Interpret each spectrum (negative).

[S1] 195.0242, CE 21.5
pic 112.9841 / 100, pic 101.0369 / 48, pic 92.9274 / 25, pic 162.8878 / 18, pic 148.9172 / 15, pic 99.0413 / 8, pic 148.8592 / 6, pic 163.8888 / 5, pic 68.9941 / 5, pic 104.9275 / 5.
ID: Reads as inorganic or metal-containing ion. Estimated probability 0.80. The spectrum may be mixed. Retention time: 28.4 min.

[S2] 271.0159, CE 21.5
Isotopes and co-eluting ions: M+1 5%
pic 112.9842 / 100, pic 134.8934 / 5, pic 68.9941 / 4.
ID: Reads as inorganic or metal-containing ion. Estimated probability 0.80. Retention time: 28.4 min.

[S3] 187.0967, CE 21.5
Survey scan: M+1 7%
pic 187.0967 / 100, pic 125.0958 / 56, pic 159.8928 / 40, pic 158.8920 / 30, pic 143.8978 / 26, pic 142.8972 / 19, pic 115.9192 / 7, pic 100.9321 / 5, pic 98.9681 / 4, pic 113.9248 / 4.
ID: Reads as inorganic or metal-containing ion. A better scan would help confirm this. Estimated probability 0.78. Retention time: 28.4 min.

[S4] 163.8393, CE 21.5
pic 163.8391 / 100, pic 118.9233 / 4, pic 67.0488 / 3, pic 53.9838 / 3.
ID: Reads as inorganic or metal-containing ion. A better scan would help confirm this. Estimated probability 0.78. Retention time: 28.4 min.

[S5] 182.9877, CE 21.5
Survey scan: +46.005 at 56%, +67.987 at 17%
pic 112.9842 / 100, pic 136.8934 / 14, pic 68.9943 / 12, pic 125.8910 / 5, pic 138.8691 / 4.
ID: Reads as inorganic or metal-containing ion. Estimated probability 0.80. Retention time: 28.4 min.

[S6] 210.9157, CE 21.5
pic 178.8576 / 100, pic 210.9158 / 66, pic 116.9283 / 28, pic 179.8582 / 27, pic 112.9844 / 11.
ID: Reads as inorganic or metal-containing ion. Estimated probability 0.80. The spectrum may be mixed. Retention time: 28.4 min.

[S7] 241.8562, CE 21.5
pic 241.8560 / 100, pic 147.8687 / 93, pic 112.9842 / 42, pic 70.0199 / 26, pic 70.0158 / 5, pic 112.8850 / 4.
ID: Reads as inorganic or metal-containing ion. Estimated probability 0.80. Retention time: 28.4 min.

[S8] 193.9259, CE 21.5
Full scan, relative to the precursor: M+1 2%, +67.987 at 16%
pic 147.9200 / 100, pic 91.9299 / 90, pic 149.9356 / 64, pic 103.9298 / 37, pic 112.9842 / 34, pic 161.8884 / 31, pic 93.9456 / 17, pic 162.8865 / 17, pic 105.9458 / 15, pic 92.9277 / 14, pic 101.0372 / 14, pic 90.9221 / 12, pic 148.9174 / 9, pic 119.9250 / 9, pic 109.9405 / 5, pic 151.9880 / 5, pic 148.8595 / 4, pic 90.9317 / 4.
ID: Reads as inorganic or metal-containing ion. Estimated probability 0.80. Retention time: 28.4 min.

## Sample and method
Organism: Solanum lycopersicum
MS platform: Thermo Q Exactive Plus Orbitrap
Sample: treatment: hypoxia (48 h waterlogging); material: roots; extract: isopropanol/chloroform/methanol lipid extraction; method: C30 reversed phase, negative mode; strain: Moneymaker
Dataset: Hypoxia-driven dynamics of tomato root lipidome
